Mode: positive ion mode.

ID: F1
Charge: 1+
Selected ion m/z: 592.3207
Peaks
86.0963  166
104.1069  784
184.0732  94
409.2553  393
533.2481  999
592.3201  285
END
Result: Mass differences fit C3H9N to 533.2481. Best ion formula, uncertain: C26H52NNaO10P+. Retention 12.1 min.

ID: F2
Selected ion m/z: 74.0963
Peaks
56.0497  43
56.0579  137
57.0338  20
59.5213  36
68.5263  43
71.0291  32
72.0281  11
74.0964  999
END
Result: Best ion formula, uncertain: C4H12N+. Retention 12.1 min.

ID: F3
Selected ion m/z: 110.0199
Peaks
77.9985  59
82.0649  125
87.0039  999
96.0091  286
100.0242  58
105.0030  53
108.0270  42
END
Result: Likely magnesium adduct ion: MgC2H4N3O+. Retention 12.2 min.

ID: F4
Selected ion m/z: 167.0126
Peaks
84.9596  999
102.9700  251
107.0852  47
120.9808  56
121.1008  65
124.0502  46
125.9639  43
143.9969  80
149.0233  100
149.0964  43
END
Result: Reads as inorganic or metal-containing ion. This scan alone may not settle the call. Retention 12.2 min.

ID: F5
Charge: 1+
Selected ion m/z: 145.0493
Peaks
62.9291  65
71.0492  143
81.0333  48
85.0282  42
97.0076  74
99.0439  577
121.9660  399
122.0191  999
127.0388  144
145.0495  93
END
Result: Mass differences fit H2O to 127.0388, CH2O2 to 99.0439, C2H2O3 to 71.0492. Main product ions: 127.0388 C6H7O3+, 99.0439 C5H7O2+. The ion is C6H9O4+. Some main peaks are unassigned, so the spectrum may be mixed. Retention 12.2 min.

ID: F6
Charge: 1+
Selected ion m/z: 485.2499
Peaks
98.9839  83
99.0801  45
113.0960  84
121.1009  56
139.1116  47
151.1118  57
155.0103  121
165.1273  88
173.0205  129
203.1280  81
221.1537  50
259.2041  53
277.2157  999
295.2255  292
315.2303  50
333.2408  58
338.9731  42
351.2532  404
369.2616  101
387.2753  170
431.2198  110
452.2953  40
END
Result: Mass differences fit 3 H2O to 431.2198. By mass alone: 165.1273 C11H17O+, 151.1118 C10H15O+, 121.1009 C9H13+, 113.0960 C7H13O+. Formula candidates: C26H38NaO7+, score 0.21. Retention 12.2 min.

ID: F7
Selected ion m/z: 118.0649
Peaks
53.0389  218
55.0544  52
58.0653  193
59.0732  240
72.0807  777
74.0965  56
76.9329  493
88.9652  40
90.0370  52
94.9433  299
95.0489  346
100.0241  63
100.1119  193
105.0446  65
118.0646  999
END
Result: The ion is C8H8N+. Retention 12.2 min.

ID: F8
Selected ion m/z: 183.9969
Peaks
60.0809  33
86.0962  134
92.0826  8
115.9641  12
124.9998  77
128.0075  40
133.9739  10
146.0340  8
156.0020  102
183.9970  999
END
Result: Mass differences fit CO to 156.0020. Retention 12.2 min.

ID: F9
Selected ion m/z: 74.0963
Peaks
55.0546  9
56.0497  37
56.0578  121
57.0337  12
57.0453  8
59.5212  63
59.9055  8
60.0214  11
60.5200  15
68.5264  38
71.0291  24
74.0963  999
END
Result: Best ion formula, uncertain: C4H12N+. Retention 12.3 min.

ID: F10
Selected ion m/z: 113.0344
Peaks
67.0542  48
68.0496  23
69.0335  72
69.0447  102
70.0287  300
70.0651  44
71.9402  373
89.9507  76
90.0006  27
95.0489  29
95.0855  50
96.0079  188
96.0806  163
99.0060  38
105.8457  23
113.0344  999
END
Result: Mass differences fit NH3 to 96.0079, HNCO to 70.0287, CO2 to 69.0447. Tentatively Uracil, O=c1cc[nH]c(=O)[nH]1 (C4H4N2O2, [M+H]+). Retention 12.3 min.

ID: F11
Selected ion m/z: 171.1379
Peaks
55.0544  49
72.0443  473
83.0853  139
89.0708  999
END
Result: Assigned ions: 83.0853 C6H11+, 55.0544 C4H7+. Likely formula C10H18O2 ([M+H]+, ion C10H19O2+). Retention 12.3 min.

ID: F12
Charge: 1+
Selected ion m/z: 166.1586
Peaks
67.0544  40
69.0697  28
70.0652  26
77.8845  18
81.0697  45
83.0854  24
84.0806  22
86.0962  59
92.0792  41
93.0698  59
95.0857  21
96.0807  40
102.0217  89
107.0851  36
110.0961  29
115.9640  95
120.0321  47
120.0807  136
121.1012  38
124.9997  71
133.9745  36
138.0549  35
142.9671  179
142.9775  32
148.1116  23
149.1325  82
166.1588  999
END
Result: Mass differences fit NH3 to 149.1325, C2H7N to 121.1012, C4H8 to 110.0961, C3H9N to 107.0851. Best ion formula, uncertain: C11H20N+. Retention 12.3 min.

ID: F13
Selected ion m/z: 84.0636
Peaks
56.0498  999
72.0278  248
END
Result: Likely formula C4H6N2 ([M+H]+, ion C4H7N2+). The selected precursor is its M+1 isotope peak. Retention 12.3 min.

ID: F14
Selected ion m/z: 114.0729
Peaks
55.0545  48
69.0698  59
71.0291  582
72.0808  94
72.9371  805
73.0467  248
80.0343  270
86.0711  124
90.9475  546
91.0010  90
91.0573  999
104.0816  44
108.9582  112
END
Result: No confident match or formula. Retention 12.3 min.

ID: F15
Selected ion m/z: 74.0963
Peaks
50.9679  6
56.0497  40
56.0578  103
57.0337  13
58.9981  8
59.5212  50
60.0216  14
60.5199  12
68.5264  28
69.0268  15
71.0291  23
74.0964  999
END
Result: Best ion formula, uncertain: C4H12N+. Retention 12.4 min.

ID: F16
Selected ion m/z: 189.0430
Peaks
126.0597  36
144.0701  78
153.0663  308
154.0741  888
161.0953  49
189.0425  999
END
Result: Mass differences fit HCl to 153.0663. Likely formula C7H9ClN2O2 ([M+H]+, ion C7H10ClN2O2+). Retention 12.4 min.

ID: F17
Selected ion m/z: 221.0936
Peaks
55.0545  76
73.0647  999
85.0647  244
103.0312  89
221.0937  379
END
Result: Best ion formula, uncertain: C11H18KO2+. This ion alone may not settle the call. Retention 12.4 min.

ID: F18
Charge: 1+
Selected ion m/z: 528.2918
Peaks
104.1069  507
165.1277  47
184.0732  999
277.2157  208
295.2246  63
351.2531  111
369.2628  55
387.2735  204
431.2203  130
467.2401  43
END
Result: Mass differences fit C2H8NO4P to 387.2735. By mass alone: 104.1069 C5H14NO+. Often a marker: 104.1069 (choline); isomers are possible. Formula candidates: C28H43NNaO7+, score 0.25. Retention 12.4 min.

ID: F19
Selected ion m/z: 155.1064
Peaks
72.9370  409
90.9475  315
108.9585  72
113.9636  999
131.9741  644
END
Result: Likely formula C9H14O2 ([M+H]+, ion C9H15O2+). Some main peaks are unassigned, so the spectrum may be mixed. Retention 12.5 min.

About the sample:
Source: Homo sapiens
Method: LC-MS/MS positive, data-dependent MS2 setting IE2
Material: serum (reference material SRM 971)
Project: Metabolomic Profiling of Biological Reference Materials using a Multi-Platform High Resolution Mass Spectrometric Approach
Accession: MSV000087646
